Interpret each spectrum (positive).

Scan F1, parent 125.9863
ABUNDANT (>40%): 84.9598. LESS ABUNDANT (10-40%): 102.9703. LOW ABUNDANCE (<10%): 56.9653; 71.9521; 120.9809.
Likely inorganic or metal-containing ion. Confidence 0.80. It comes off at 5.6 min.

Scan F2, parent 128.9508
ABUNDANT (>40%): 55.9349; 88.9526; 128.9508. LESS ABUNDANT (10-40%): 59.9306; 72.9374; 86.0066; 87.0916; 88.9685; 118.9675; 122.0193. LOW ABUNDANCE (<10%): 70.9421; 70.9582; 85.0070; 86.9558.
Likely inorganic or metal-containing ion. Confidence 0.80. It comes off at 5.7 min.

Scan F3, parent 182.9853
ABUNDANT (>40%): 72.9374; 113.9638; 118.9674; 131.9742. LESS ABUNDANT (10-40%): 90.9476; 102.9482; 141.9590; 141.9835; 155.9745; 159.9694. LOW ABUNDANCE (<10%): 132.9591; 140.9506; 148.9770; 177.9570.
Likely inorganic or metal-containing ion. Confidence 0.80. It comes off at 5.7 min.

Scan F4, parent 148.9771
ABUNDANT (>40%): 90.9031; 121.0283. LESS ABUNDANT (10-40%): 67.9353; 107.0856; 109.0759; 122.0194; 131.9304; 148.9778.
No formula scored well. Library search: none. It comes off at 5.6 min.

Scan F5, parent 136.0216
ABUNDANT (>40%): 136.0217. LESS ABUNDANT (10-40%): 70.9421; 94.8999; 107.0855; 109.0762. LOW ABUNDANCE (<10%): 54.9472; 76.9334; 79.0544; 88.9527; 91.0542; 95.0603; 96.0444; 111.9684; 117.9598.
Best ion formula, uncertain: C7H6NS+. It comes off at 5.7 min.

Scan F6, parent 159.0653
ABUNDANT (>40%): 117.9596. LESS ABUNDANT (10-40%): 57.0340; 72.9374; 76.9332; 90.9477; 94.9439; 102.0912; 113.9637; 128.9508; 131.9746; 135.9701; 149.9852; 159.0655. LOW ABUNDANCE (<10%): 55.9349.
Best ion formula, uncertain: C7H11O4+. This scan alone may not settle the call. Some main peaks are unassigned, so the spectrum may be mixed. It comes off at 5.6 min.

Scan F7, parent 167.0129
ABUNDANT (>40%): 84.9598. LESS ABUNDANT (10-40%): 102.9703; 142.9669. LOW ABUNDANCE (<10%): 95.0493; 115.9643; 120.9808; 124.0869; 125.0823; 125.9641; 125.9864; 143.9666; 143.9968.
Likely inorganic or metal-containing ion. Confidence 0.80. It comes off at 5.7 min.

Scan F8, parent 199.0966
ABUNDANT (>40%): 59.0496 [C3H7O+ (loss of C7H8O3)]; 74.0967; 91.0543 [C7H7+ (loss of C3H8O4)]; 141.0546 [C7H9O3+ (loss of C3H6O)]; 199.0962 [precursor]. LESS ABUNDANT (10-40%): 100.0757; 109.0285 [C6H5O2+ (loss of C4H10O2)]. LOW ABUNDANCE (<10%): 72.0446; 92.0575; 117.9598; 135.9702; 139.0392 [C7H7O3+ (loss of C3H8O)]; 146.9618; 158.1541.
Ion C10H15O4+, likely [M+H]+ of C10H14O4; structure open. Confidence 0.82. It comes off at 5.7 min.

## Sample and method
Instrument: Q Exactive
Study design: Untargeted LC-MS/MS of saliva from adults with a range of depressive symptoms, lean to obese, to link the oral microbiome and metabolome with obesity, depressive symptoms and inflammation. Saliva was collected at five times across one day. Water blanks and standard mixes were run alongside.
This injection: run type: blank
Dataset: SEED - Saliva Dataset
